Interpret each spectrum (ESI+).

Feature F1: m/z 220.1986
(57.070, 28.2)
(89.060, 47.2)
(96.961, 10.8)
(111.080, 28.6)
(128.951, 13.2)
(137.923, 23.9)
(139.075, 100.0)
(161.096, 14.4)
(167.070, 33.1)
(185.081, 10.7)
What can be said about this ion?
Not annotated. Retention time: 2.6 min.

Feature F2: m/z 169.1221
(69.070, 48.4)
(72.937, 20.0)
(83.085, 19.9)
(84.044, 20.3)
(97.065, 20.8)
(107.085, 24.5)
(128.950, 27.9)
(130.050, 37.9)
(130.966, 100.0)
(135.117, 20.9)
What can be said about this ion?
Likely formula C10H16O2 ([M+H]+, ion C10H17O2+). Retention time: 1.8 min.

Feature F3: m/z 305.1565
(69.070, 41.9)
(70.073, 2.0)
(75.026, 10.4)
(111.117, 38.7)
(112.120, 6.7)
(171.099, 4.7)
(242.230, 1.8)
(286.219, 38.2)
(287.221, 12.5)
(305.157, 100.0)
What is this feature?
Likely Hexaethylene glycol, OCCOCCOCCOCCOCCOCCO (C12H26O7, [M+Na]+). This ion alone may not settle the call. (p = 0.82). Retention time: 2.5 min.
Peak assignments: 69.070 = C5H9+ | 111.117 = C8H15+ | 171.099 = C7H16NaO3+ | 305.157 = C12H26NaO7+ precursor

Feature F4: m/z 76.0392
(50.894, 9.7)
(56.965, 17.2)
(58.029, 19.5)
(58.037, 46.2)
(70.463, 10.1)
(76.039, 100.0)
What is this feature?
Likely formula C2H5NO2 ([M+H]+, ion C2H6NO2+). Retention time: 1.8 min.

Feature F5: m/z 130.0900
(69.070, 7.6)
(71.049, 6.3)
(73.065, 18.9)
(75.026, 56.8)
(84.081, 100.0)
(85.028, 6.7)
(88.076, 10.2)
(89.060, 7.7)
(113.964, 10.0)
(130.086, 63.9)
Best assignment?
Unknown. Retention time: 2.2 min.

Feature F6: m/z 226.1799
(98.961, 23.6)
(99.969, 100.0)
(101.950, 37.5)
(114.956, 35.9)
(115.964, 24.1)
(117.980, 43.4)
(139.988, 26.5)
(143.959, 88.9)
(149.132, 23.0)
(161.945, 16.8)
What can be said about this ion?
Ion formula probably C13H24NO2+. Much of the strong signal is not assigned to this ion. Retention time: 2.5 min.

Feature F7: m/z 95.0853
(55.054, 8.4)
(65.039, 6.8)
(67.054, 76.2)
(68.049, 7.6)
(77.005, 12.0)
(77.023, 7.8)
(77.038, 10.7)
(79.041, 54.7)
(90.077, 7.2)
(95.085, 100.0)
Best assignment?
Composition C7H11+; not identified further. Retention time: 2.3 min.

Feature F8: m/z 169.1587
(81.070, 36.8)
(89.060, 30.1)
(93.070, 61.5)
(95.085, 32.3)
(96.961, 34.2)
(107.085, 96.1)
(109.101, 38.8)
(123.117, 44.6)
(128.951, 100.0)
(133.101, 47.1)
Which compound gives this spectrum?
Likely formula C11H20O ([M+H]+, ion C11H21O+). Much of the strong signal is not assigned to this ion. Retention time: 1.8 min.

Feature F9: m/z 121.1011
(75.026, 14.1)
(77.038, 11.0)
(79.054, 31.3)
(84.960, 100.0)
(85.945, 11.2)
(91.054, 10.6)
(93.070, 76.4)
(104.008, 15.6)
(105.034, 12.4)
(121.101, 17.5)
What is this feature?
Ion formula probably C9H13+. Retention time: 2.1 min.

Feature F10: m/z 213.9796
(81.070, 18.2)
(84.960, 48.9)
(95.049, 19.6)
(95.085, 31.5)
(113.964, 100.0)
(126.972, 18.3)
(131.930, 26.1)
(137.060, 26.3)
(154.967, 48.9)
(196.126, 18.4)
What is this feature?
Unassigned. Retention time: 1.9 min.

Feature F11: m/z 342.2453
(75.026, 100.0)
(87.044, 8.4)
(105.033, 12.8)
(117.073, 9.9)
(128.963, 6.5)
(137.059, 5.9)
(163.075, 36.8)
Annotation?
Tentative formulas, best first: C19H36NO2S+ (92% of fragment height). The first would be C19H35NO2S as [M+H]+. If C19H36NO2S+: peaks explained: 163.075 C10H11O2+, 137.059 C8H9O2+, 117.073 C6H13S+, 105.033 C7H5O+, 87.044 C4H7O2+, 75.026 C3H7S+. Retention time: 2.5 min.

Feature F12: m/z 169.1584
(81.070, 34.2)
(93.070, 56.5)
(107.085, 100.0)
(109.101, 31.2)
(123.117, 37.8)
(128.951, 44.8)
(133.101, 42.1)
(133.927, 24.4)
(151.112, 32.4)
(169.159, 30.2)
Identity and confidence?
Likely formula C11H20O ([M+H]+, ion C11H21O+). Retention time: 2.3 min.

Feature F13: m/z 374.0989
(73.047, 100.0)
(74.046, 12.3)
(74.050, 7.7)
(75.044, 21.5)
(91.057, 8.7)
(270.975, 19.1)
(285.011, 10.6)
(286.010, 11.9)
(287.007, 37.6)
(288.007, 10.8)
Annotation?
Likely metal adduct ion. (p = 0.53). Retention time: 2.1 min.

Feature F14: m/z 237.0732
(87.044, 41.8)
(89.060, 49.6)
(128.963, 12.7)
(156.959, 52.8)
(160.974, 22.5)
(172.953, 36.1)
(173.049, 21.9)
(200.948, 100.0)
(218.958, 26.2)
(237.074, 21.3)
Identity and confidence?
Ion formula probably C10H14NaO5+. This ion alone may not settle the call. Much of the strong signal is not assigned to this ion. Retention time: 1.8 min.

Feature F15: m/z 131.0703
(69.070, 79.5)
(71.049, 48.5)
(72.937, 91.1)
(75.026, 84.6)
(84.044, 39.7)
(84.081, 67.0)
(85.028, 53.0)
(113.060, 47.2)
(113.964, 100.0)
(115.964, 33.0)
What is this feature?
Mass differences fit H2O to 113.060, C2H6O to 85.028, C2H4O2 to 71.049. Fragments with one fitting formula: 85.028 C4H5O2+, 84.044 C4H6NO+, 69.070 C5H9+. Possible markers: 84.044 (glutamate or glutamine fragment). Retention time: 1.8 min.

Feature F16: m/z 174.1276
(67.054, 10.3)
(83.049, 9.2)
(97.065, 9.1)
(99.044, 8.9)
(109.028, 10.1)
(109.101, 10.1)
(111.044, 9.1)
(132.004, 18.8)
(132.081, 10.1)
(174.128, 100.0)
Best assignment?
Ion formula probably C12H16N+. Retention time: 1.8 min.

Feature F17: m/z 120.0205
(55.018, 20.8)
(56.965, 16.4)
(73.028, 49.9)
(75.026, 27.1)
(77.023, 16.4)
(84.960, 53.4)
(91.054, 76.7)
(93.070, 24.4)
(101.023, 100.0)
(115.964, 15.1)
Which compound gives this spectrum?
Fragments with one fitting formula: 55.018 C3H3O+. Retention time: 1.8 min.

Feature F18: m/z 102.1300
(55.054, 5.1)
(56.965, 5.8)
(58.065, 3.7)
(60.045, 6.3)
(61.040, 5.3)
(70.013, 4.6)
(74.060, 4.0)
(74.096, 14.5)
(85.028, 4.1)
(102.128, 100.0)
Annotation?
Likely formula C6H15N ([M+H]+, ion C6H16N+). Retention time: 2.2 min.

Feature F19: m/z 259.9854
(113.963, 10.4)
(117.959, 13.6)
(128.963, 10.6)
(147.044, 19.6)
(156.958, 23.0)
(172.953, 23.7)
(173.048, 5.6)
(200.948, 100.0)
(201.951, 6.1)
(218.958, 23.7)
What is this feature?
Ion formula probably C8H9Cl2NNaO3+. (p = 0.59). Retention time: 1.8 min.
Peak assignments: 172.953 = C5H4Cl2NaO+ | 200.948 = C6H4Cl2NaO2+ | 218.958 = C6H6Cl2NaO3+

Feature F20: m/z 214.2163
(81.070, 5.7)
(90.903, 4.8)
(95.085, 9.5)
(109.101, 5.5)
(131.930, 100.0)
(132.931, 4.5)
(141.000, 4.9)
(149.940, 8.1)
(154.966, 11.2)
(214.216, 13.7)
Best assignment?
Ion formula probably C13H28NO+. The call may need more than this one scan. Much of the strong signal is not assigned to this ion. Retention time: 2.5 min.

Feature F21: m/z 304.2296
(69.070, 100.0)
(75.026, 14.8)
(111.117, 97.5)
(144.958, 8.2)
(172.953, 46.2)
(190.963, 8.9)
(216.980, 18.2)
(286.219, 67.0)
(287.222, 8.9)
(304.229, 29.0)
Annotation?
Tentative formulas, best first: C16H34NO2S+ (50% of fragment height). Mass differences fit H2O to 286.219. Fragments with one fitting formula: 111.117 C8H15+, 69.070 C5H9+. Retention time: 1.7 min.

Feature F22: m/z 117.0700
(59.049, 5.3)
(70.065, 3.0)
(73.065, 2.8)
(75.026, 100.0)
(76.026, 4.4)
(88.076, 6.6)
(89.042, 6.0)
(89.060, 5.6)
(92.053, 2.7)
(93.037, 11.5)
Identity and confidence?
Ion formula probably C9H9+. Possibly formed in the source. Much of the strong signal is not assigned to this ion. Retention time: 2.6 min.

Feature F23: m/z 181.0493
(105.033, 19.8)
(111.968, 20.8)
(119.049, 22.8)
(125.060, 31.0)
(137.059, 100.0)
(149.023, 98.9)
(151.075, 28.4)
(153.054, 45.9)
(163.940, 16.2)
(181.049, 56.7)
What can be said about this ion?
Likely formula C9H8O4 ([M+H]+, ion C9H9O4+). (p = 0.85). Retention time: 2.3 min.
Peak assignments: 105.033 = C7H5O+ | 119.049 = C8H7O+ | 125.060 = C7H9O2+ | 137.059 = C8H9O2+ | 149.023 = C8H5O3+ | 153.054 = C8H9O3+ | 181.049 = C9H9O4+ precursor

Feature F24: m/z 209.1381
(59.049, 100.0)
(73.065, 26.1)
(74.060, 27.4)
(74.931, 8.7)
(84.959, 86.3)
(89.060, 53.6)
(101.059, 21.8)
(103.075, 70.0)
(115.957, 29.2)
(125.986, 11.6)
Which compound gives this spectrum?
Likely COCCOCCOCCOCCO (C9H20O5, [M+H]+). Likely class: Organooxygen compounds. (p = 0.76). Retention time: 2.3 min.
Candidates for C9H20O5 [M+H]+, with the chance of each: COCCOCCOCCOCCO: 0.76 | none of these: 0.24
Peak assignments: 59.049 = C3H7O+ | 73.065 = C4H9O+ | 89.060 = C4H9O2+ | 101.059 = C5H9O2+ | 103.075 = C5H11O2+

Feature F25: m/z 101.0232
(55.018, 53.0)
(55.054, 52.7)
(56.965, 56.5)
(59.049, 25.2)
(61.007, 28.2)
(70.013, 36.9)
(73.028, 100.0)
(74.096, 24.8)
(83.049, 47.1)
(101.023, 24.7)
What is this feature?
Likely formula C4H4O3 ([M+H]+, ion C4H5O3+). Much of the strong signal is not assigned to this ion. Retention time: 1.7 min.

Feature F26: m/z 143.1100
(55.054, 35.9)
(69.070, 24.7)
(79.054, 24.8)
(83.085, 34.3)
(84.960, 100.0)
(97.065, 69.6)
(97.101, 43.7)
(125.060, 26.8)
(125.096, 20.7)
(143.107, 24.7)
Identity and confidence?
Unknown. Retention time: 2.1 min.

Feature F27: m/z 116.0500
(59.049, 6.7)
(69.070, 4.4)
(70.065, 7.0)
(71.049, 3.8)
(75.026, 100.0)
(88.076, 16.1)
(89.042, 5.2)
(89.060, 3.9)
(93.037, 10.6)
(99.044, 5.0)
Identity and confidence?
Not annotated. Retention time: 2.1 min.

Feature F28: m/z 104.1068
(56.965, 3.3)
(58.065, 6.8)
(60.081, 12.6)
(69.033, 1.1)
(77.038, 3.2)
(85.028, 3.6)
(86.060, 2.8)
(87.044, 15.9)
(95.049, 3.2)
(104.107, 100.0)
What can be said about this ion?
Composition C5H14NO+; not identified further. Retention time: 1.7 min.

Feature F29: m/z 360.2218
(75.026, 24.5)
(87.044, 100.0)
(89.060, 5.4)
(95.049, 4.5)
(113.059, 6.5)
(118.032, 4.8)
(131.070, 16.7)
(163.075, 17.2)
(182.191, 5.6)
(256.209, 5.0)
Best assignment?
Tentative formulas, best first: C18H34NO4S+ (94% of fragment height). Fragments with one fitting formula: 131.070 C6H11O3+, 89.060 C4H9O2+, 87.044 C4H7O2+. Retention time: 2.5 min.

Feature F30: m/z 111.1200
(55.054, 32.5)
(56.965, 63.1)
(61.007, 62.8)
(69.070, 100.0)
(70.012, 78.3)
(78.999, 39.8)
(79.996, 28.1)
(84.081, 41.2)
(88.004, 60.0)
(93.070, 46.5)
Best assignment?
No annotation. Retention time: 2.3 min.

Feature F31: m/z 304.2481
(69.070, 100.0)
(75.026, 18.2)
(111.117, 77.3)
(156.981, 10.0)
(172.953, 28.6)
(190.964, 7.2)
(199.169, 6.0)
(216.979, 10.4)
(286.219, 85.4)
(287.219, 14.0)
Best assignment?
Tentatively 2,2,4-Trimethyl-1,3-pentadienol diisobutyrate, CC(C)C(=O)OCC(C)(C)C(OC(=O)C(C)C)C(C)C or a related isomer (C16H30O4, [M+NH4]+). This scan alone may not settle the call. (p = 0.53). Retention time: 1.8 min.
Candidates for C16H30O4 [M+NH4]+, with the chance of each: 2,2,4-Trimethyl-1,3-pentadienol diisobutyrate, CC(C)C(=O)OCC(C)(C)C(OC(=O)C(C)C)C(C)C: 0.43 | none of these: 0.57
Peak assignments: 69.070 = C5H9+ | 111.117 = C8H15+ | 199.169 = C12H23O2+

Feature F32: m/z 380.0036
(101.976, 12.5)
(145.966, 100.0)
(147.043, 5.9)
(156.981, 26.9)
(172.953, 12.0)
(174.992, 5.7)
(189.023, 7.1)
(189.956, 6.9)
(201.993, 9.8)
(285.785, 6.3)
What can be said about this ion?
Likely inorganic or metal-containing ion. (p = 0.65). Retention time: 1.8 min.

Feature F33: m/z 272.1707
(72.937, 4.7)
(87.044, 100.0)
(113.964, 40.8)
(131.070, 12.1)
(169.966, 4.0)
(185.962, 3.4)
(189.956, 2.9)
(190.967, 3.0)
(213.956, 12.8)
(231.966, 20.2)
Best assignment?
Unknown. Retention time: 1.8 min.

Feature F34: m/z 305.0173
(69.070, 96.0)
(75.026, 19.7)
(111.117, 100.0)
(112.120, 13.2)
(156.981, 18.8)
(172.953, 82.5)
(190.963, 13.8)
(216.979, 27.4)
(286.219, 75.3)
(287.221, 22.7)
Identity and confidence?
Fragments with one fitting formula: 69.070 C5H9+. Retention time: 1.8 min.

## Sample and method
Listed for the study as a whole: Bacteria, Fungi
Instrument: Q Exactive Plus
Preparation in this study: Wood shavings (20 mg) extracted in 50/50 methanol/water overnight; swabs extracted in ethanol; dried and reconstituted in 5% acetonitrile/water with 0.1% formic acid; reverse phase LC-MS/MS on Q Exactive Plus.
Study design: Thirty wood species were naturally inoculated, wetted and held at high humidity to study how wood extractive chemistry relates to microbial growth. Wood shavings and surface swab extracts were profiled by reverse phase LC-MS/MS.
Extract: 50% methanol soak
Material: wood shavings extract
Method: reverse phase LC-MS/MS, Q Exactive Plus
Project: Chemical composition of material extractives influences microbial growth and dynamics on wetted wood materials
Keywords: metabolomics, built environment, wood
